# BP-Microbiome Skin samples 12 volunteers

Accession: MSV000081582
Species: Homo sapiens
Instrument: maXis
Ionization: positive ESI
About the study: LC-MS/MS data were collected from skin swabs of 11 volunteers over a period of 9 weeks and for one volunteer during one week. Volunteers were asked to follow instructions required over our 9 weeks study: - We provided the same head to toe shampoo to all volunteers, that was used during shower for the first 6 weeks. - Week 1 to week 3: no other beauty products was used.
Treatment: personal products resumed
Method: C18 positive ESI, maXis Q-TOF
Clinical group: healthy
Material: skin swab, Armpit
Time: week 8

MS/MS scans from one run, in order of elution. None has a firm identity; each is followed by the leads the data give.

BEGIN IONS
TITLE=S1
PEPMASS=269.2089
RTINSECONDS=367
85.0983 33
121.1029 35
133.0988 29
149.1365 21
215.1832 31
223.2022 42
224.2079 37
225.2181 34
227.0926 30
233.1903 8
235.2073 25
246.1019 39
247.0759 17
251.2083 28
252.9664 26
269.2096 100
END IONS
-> Best ion formula, uncertain: C16H29O3+. This scan alone may not settle the call. Some main peaks are unassigned, so the spectrum may be mixed.

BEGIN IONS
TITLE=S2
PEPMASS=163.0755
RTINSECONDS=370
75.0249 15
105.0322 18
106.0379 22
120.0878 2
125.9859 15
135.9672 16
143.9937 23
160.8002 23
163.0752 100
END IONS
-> Best ion formula, uncertain: C10H11O2+.

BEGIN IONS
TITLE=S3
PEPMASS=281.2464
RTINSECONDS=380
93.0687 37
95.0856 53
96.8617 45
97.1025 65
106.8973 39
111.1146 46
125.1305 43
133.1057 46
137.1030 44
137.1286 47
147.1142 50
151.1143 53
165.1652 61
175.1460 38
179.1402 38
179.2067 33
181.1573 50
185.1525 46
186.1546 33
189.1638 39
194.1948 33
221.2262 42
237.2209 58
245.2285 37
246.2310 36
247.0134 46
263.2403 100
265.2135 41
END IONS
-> Best ion formula, uncertain: C18H33O2+. Some main peaks are unassigned, so the spectrum may be mixed.

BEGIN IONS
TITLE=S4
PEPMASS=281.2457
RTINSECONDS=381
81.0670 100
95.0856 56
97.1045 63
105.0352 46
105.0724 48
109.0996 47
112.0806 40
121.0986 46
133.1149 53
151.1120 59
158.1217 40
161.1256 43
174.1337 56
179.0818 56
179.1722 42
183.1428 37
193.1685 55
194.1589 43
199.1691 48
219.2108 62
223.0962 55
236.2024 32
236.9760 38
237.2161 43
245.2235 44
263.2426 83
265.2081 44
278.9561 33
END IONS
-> The ion is C18H33O2+. This scan alone may not settle the call. Some main peaks are unassigned, so the spectrum may be mixed.

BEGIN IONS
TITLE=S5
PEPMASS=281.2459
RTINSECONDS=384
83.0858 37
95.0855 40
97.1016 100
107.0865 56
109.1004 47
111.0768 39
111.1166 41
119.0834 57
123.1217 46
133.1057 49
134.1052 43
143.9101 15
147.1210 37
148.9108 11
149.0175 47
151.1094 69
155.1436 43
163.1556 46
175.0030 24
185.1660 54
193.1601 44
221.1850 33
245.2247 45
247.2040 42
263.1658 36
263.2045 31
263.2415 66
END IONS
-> Best ion formula, uncertain: C18H33O2+.

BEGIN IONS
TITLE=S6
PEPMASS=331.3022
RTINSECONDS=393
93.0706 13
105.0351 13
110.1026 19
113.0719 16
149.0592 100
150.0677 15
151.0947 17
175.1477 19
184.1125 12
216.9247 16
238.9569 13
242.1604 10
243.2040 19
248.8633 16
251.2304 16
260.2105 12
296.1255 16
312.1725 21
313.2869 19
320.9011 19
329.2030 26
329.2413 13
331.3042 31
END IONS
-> Small ions: 113.0719 C5H9N2O+, 93.0706 C7H9+.

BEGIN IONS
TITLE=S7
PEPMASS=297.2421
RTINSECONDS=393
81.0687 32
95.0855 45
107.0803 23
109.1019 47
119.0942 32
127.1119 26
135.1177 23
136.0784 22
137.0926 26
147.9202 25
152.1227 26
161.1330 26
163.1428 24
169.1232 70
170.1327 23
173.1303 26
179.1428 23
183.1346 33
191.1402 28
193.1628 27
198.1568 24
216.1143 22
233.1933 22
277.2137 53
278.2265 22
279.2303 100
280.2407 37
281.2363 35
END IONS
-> The ion is C18H33O3+.

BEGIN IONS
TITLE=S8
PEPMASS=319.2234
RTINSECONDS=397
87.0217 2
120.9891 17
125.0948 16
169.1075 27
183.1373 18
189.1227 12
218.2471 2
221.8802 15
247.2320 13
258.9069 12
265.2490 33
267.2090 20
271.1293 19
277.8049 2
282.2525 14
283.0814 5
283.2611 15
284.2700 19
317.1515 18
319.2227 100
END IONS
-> The ion is C18H32NaO3+. Another ion of the same compound would help confirm this. Some main peaks are unassigned, so the spectrum may be mixed.

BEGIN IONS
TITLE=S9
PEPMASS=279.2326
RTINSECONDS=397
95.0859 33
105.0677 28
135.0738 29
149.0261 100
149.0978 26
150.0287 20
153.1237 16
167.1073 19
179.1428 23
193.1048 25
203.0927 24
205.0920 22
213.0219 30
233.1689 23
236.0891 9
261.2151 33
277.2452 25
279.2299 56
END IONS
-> Best ion formula, uncertain: C18H31O2+. This scan alone may not settle the call. Some main peaks are unassigned, so the spectrum may be mixed.

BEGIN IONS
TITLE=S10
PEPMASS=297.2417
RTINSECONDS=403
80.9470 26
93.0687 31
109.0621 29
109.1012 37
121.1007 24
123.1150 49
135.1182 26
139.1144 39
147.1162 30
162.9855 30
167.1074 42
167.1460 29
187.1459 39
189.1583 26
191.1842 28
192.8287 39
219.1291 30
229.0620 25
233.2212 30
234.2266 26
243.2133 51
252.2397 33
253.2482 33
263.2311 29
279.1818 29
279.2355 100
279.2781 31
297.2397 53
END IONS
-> Best ion formula, uncertain: C18H33O3+. Some main peaks are unassigned, so the spectrum may be mixed.

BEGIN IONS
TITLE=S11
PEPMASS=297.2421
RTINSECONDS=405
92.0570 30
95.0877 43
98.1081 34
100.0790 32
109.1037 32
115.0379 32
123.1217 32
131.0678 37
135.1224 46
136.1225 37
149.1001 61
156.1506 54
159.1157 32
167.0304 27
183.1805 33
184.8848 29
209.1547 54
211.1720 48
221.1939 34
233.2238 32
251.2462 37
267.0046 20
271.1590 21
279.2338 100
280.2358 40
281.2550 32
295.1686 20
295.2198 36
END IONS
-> Best ion formula, uncertain: C18H33O3+. Some main peaks are unassigned, so the spectrum may be mixed.

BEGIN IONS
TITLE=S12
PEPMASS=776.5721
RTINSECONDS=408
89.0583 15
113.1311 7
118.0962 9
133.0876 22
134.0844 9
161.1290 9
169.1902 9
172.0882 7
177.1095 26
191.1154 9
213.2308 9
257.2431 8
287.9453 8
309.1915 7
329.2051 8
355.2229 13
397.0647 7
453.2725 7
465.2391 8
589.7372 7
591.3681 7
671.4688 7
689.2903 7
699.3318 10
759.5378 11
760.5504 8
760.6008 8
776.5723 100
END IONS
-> Best ion formula, uncertain: C38H82NO14+. This scan alone may not settle the call.

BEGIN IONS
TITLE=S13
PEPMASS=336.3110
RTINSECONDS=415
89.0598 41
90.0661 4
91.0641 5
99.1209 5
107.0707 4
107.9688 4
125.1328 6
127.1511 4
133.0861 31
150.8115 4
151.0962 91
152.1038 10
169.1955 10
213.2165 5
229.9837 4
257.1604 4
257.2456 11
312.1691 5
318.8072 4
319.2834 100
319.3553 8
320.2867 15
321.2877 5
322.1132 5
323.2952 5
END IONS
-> [M+NH4]+ of C18H38O4; probably Triethylene Glycol Monododecyl Ether, CCCCCCCCCCCCOCCOCCOCCO or a near isomer. Class: Organooxygen compounds. (p = 0.78).
Structure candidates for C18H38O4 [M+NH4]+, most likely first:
Triethylene Glycol Monododecyl Ether, CCCCCCCCCCCCOCCOCCOCCO 78%
none of these 22%
Peak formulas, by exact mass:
107.0707 = C4H11O3+
125.1328 = C9H17+
151.0962 = C6H15O4+ loss of C12H27N
169.1955 = C12H25+ loss of C6H17NO4
257.2456 = C16H33O2+ loss of C2H9NO2
319.2834 = C18H39O4+ loss of NH3

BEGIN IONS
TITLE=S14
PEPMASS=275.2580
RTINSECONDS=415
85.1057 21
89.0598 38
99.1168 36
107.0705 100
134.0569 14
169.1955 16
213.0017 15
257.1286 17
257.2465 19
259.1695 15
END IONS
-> Ion C16H35O3+, likely [M+H]+ of C16H34O3; structure open. (p = 0.81).
Structure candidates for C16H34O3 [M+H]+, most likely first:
2-(2-dodecoxyethoxy)ethanol, CCCCCCCCCCCCOCCOCCO 14%
none of these 86%
Peak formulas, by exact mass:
99.1168 = C7H15+ loss of C9H20O3
107.0705 = C4H11O3+ loss of C12H24
169.1955 = C12H25+ loss of C4H10O3
257.2465 = C16H33O2+ loss of H2O

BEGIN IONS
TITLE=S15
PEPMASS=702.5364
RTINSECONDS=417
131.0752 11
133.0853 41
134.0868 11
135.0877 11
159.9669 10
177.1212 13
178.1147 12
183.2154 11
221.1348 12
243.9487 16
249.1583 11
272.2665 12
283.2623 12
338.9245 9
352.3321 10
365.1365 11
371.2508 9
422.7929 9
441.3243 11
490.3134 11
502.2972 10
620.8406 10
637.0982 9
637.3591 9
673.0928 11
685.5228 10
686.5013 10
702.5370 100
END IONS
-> Best ion formula, uncertain: C35H76NO12+. This scan alone may not settle the call.

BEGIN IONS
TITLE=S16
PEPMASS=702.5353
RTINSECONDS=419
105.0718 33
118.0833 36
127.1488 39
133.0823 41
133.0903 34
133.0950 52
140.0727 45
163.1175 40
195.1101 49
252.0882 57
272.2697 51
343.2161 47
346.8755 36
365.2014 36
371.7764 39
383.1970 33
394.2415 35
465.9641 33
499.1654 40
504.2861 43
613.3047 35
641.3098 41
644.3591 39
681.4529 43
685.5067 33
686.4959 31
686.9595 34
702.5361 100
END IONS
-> Best ion formula, uncertain: C35H76NO12+. This scan alone may not settle the call.

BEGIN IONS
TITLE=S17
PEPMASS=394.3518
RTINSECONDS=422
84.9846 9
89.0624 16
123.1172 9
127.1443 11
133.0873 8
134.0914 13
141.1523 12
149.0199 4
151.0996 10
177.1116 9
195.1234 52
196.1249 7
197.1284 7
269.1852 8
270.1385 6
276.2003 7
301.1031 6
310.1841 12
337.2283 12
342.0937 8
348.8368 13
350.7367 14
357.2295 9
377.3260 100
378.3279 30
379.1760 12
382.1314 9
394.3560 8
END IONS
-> Ion C21H48NO5+, likely [M+NH4]+ of C21H44O5; structure open. This scan alone may not settle the call. (p = 0.74).
Peak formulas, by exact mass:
123.1172 = C9H15+
195.1234 = C8H19O5+ loss of C13H29N
377.3260 = C21H45O5+ loss of NH3
394.3560 = C21H48NO5+ (precursor)

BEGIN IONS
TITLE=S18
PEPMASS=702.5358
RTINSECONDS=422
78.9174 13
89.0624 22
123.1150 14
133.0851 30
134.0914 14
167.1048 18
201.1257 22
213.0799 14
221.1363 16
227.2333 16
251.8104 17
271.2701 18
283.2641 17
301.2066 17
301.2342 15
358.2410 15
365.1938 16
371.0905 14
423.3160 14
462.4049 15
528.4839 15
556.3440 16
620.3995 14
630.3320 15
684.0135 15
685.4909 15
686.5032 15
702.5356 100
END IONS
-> Best ion formula, uncertain: C35H76NO12+. This scan alone may not settle the call.

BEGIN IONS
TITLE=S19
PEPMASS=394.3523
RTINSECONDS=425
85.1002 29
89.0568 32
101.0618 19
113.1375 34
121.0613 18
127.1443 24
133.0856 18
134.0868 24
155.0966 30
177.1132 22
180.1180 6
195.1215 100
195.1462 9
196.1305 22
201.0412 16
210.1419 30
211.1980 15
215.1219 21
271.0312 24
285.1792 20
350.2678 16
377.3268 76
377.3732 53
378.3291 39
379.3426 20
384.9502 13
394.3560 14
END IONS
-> The ion is C21H48NO5+. This scan alone may not settle the call. Some main peaks are unassigned, so the spectrum may be mixed.
